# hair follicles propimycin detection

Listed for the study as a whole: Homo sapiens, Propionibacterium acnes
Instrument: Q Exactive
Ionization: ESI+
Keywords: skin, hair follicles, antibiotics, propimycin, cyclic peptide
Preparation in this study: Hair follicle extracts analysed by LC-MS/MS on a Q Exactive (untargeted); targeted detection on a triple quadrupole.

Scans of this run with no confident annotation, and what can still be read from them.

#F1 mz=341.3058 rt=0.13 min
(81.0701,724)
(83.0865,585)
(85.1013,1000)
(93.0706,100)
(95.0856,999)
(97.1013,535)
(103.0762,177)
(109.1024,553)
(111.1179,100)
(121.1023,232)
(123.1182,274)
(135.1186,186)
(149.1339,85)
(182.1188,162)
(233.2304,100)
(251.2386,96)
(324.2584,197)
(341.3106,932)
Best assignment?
Candidate ion formulas, none certain: C21H41O3+ 0.69. Assuming C21H41O3+: assigned ions: 103.0762 C5H11O2+, 97.1013 C7H13+, 95.0856 C7H11+, 93.0706 C7H9+, 85.1013 C6H13+, 83.0865 C6H11+, 81.0701 C6H9+. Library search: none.

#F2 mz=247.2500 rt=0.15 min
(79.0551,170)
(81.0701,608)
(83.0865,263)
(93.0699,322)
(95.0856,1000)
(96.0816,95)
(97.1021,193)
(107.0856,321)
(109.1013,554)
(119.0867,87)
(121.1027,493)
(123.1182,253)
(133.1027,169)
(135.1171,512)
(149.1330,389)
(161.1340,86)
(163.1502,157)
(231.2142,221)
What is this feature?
No formula scored well. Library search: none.

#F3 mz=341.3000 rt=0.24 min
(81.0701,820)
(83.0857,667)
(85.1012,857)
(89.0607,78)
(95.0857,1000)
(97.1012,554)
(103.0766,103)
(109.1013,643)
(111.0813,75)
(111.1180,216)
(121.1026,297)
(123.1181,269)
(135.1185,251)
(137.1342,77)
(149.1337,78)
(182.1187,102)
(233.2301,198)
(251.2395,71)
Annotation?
By mass alone: 111.0813 C7H11O+, 109.1013 C8H13+, 97.1012 C7H13+, 95.0857 C7H11+, 85.1012 C6H13+, 83.0857 C6H11+, 81.0701 C6H9+. No formula scored well. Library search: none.

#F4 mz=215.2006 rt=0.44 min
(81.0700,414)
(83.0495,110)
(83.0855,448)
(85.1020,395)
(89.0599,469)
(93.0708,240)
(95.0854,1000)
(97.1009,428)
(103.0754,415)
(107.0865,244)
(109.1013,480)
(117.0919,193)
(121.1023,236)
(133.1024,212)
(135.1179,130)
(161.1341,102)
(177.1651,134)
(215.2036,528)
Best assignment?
Candidate ion formulas, none certain: C13H27O2+ 0.67. If right, neutral C13H26O2, [M+H]+. Assuming C13H27O2+: fragment formulas: 117.0919 C6H13O2+, 109.1013 C8H13+, 107.0865 C8H11+, 103.0754 C5H11O2+, 97.1009 C7H13+, 95.0854 C7H11+, 93.0708 C7H9+, 85.1020 C6H13+, 83.0855 C6H11+, 83.0495 C5H7O+, 81.0700 C6H9+. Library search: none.

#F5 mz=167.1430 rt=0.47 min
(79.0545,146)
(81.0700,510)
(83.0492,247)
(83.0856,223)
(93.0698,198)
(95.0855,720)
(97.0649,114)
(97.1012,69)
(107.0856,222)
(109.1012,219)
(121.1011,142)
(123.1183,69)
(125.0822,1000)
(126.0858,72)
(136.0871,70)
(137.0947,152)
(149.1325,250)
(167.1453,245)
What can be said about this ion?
C11H19O+; most likely C11H18O as [M+H]+. No structure assigned.
Peak formulas, by exact mass: m/z 109.1012 C8H13+; m/z 107.0856 C8H11+; m/z 97.1012 C7H13+; m/z 97.0649 C6H9O+; m/z 95.0855 C7H11+; m/z 93.0698 C7H9+; m/z 83.0856 C6H11+; m/z 83.0492 C5H7O+; m/z 81.0700 C6H9+; m/z 79.0545 C6H7+

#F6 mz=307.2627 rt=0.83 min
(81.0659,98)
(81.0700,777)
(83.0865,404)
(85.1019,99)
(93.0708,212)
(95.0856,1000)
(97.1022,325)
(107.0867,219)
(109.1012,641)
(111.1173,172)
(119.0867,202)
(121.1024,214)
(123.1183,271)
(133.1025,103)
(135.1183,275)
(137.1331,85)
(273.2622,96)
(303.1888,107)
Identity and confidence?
C20H35O2+; most likely C20H34O2 as [M+H]+. No structure assigned.
Peak formulas, by exact mass: m/z 137.1331 C10H17+; m/z 111.1173 C8H15+; m/z 109.1012 C8H13+; m/z 97.1022 C7H13+; m/z 95.0856 C7H11+; m/z 93.0708 C7H9+; m/z 85.1019 C6H13+; m/z 83.0865 C6H11+; m/z 81.0700 C6H9+

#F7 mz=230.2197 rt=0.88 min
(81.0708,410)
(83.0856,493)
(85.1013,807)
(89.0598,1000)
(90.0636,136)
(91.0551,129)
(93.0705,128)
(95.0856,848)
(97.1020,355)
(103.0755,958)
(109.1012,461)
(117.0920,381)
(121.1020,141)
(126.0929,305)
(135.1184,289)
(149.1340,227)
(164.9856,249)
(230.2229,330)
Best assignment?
No formula scored well. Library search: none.

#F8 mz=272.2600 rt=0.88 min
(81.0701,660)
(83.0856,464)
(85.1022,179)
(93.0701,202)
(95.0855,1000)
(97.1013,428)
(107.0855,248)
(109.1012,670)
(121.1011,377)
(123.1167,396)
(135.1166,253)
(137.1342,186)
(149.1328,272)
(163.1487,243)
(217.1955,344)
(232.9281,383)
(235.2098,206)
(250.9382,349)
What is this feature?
By mass alone: 97.1013 C7H13+, 83.0856 C6H11+. No formula scored well. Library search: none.

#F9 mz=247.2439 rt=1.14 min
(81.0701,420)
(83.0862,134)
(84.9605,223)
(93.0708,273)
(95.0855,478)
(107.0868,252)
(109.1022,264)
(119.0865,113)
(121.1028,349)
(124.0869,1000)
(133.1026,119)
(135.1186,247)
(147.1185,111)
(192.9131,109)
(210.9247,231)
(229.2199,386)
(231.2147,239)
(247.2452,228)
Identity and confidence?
By mass alone: 95.0855 C7H11+, 93.0708 C7H9+, 83.0862 C6H11+, 81.0701 C6H9+. No formula scored well. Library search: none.

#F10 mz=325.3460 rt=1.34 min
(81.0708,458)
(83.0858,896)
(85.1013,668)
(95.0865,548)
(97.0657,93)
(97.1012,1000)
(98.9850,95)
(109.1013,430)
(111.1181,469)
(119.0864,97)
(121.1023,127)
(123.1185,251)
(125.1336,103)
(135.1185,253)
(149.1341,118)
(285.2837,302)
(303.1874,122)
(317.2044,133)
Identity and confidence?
Candidate ion formulas, none certain: C22H45O+ 0.58. If right, neutral C22H44O, [M+H]+. Assuming C22H45O+: fragments: 109.1013 C8H13+, 97.1012 C7H13+, 95.0865 C7H11+, 85.1013 C6H13+, 83.0858 C6H11+, 81.0708 C6H9+. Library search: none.

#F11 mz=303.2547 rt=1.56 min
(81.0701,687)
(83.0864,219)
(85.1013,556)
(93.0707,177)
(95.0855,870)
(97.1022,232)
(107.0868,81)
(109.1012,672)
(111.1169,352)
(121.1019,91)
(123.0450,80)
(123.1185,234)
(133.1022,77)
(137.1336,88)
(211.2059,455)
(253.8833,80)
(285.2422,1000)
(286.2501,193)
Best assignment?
Likely the lipid MG 14:0 (C17H34O4, [M+H]+).
Peak formulas, by exact mass: m/z 285.2422 C17H33O3+; m/z 211.2059 C14H27O+; m/z 111.1169 C8H15+; m/z 109.1012 C8H13+; m/z 97.1022 C7H13+; m/z 95.0855 C7H11+; m/z 93.0707 C7H9+; m/z 85.1013 C6H13+; m/z 83.0864 C6H11+; m/z 81.0701 C6H9+

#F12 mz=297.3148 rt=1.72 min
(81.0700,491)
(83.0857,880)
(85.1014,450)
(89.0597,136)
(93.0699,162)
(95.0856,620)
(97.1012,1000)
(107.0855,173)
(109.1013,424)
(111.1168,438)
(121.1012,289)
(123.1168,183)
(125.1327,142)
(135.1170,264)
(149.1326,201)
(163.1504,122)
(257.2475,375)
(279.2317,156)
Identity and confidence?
Best ion formula, uncertain: C20H41O+.
Peak formulas, by exact mass: m/z 125.1327 C9H17+; m/z 111.1168 C8H15+; m/z 109.1013 C8H13+; m/z 97.1012 C7H13+; m/z 95.0856 C7H11+; m/z 85.1014 C6H13+; m/z 83.0857 C6H11+; m/z 81.0700 C6H9+

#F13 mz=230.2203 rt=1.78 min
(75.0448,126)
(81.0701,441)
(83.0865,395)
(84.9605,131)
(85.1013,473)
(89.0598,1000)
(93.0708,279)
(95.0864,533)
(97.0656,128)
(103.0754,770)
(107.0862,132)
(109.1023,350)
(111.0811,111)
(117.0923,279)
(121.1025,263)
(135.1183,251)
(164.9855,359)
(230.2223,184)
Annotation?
C14H29O2+; most likely C14H28O2 as [M+H]+. No structure assigned. The selected precursor is its M+1 isotope peak.

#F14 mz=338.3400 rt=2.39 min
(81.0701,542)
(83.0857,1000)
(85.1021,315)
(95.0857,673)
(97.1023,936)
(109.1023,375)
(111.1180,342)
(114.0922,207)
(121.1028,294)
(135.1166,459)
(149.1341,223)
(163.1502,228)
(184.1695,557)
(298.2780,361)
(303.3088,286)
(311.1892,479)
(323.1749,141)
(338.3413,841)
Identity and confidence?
A weak lead: FA 22:1 amide, C22H43NO, [M+H]+. A better scan would help confirm this.
Peak formulas, by exact mass: m/z 338.3413 C22H44NO+ precursor; m/z 184.1695 C11H22NO+; m/z 114.0922 C6H12NO+; m/z 95.0857 C7H11+; m/z 85.1021 C6H13+; m/z 83.0857 C6H11+; m/z 81.0701 C6H9+

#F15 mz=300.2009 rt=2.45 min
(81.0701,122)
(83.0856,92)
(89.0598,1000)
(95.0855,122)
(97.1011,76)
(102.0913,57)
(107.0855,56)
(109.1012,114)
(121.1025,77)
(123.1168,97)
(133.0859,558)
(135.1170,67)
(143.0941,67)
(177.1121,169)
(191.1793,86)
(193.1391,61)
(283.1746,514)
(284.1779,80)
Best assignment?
[M+NH4]+ of C12H26O7, probably Hexaethylene glycol, OCCOCCOCCOCCOCCOCCO.
Peak formulas, by exact mass: m/z 283.1746 C12H27O7+; m/z 133.0859 C6H13O3+ (piece *CCOCCOCCO); m/z 109.1012 C8H13+; m/z 107.0855 C8H11+; m/z 97.1011 C7H13+; m/z 95.0855 C7H11+; m/z 89.0598 C4H9O2+ (piece *CCOCCO); m/z 83.0856 C6H11+; m/z 81.0701 C6H9+
Possible structures for C12H26O7 [M+NH4]+ (probability): Hexaethylene glycol, OCCOCCOCCOCCOCCOCCO: 0.88; other: 0.12

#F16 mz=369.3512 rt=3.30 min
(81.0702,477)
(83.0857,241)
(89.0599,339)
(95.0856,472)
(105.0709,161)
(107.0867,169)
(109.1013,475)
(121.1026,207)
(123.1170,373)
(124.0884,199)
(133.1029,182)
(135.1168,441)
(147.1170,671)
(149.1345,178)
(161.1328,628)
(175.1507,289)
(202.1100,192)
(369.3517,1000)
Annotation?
[M+H-2H2O]+ of C27H48O2; a weak lead is 5-beta-cholestan-3-beta,6-beta-diol, CC(C)CCCC(C)C1CCC2C3CC(O)C4CC(O)CCC4(C)C3CCC12C or something close to it. Likely class: Steroids and steroid derivatives.
Peak formulas, by exact mass: m/z 369.3517 C27H45+ precursor; m/z 161.1328 C12H17+; m/z 147.1170 C11H15+; m/z 109.1013 C8H13+; m/z 105.0709 C8H9+; m/z 95.0856 C7H11+; m/z 83.0857 C6H11+; m/z 81.0702 C6H9+
Possible structures (probability): Cholesterol, CC(C)CCCC(C)C1CCC2C3CC=C4CC(O)CCC4(C)C3CCC12C as [M+H-H2O]+: 0.30; 5-beta-cholestan-3-beta,6-beta-diol, CC(C)CCCC(C)C1CCC2C3CC(O)C4CC(O)CCC4(C)C3CCC12C as [M+H-2H2O]+: 0.05; other: 0.65

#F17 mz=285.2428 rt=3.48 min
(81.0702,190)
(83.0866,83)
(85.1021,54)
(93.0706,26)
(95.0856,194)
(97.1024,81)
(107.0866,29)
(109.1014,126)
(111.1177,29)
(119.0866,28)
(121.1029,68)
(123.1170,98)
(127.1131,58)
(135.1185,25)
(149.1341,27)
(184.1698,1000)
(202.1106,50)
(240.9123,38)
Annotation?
Ion formula C17H33O3+; adduct and structure open. Some main peaks are unassigned, so the spectrum may be mixed.

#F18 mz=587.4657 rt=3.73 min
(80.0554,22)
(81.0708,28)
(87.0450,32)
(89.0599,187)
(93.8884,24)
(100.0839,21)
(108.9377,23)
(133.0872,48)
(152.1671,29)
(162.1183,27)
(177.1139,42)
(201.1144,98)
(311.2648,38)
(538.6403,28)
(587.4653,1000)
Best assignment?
Ion formula C35H64NaO5+; adduct and structure open. This ion alone may not settle the call.

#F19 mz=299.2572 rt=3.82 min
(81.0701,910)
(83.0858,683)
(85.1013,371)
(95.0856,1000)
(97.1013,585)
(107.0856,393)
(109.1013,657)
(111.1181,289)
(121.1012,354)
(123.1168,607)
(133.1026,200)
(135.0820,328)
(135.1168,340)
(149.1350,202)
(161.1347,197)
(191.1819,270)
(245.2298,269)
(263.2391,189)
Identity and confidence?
Best ion formula, uncertain: C18H35O3+.
Peak formulas, by exact mass: m/z 109.1013 C8H13+; m/z 107.0856 C8H11+; m/z 97.1013 C7H13+; m/z 95.0856 C7H11+; m/z 85.1013 C6H13+; m/z 83.0858 C6H11+; m/z 81.0701 C6H9+

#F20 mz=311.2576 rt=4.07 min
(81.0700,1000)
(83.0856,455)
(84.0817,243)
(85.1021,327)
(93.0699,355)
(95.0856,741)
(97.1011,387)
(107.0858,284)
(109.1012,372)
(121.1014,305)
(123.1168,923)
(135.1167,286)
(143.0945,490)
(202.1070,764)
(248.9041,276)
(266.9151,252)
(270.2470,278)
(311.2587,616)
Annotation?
By mass alone: 109.1012 C8H13+, 107.0858 C8H11+, 97.1011 C7H13+, 95.0856 C7H11+, 93.0699 C7H9+, 85.1021 C6H13+, 84.0817 C5H10N+, 83.0856 C6H11+, 81.0700 C6H9+. No formula scored well. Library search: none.

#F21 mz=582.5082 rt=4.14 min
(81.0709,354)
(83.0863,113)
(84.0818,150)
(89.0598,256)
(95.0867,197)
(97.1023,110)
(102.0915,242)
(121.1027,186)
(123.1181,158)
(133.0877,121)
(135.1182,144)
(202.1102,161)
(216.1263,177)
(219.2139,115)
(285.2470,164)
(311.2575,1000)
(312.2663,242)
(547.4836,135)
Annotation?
By mass alone: 102.0915 C5H12NO+, 89.0598 C4H9O2+, 83.0863 C6H11+. No formula scored well. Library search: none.

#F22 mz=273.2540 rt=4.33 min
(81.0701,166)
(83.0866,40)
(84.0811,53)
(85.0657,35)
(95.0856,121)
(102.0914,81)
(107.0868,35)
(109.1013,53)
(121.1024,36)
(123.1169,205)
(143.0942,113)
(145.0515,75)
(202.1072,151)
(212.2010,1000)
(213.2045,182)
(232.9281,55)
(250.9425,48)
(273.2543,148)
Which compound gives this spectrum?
By mass alone: 109.1013 C8H13+, 95.0856 C7H11+, 84.0811 C5H10N+, 81.0701 C6H9+. Candidate ion formulas, none certain: C15H33N2O2+ 0.31. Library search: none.

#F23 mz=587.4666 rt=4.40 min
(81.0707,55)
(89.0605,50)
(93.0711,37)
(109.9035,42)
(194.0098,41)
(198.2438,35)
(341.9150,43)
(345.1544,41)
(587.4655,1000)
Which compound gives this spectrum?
Best ion formula, uncertain: C35H64NaO5+. This ion alone may not settle the call.

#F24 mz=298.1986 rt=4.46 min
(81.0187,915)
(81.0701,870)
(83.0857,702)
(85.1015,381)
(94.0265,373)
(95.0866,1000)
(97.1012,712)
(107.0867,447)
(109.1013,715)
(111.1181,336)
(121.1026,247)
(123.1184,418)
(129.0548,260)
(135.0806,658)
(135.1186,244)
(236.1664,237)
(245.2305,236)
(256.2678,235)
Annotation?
Best ion formula, uncertain: C14H29NNaO4+. This ion alone may not settle the call.
Peak formulas, by exact mass: m/z 135.0806 C9H11O+; m/z 129.0548 C6H9O3+; m/z 109.1013 C8H13+; m/z 97.1012 C7H13+; m/z 94.0265 C3H5NNaO+; m/z 85.1015 C6H13+; m/z 83.0857 C6H11+; m/z 81.0701 C6H9+; m/z 81.0187 CH5O4+

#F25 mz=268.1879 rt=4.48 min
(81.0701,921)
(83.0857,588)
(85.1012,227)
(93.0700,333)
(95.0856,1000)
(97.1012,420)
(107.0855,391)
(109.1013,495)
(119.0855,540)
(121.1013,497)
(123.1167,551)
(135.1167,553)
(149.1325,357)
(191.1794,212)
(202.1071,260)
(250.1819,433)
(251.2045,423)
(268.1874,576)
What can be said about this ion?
By mass alone: 97.1012 C7H13+, 85.1012 C6H13+, 83.0857 C6H11+. No formula scored well. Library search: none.
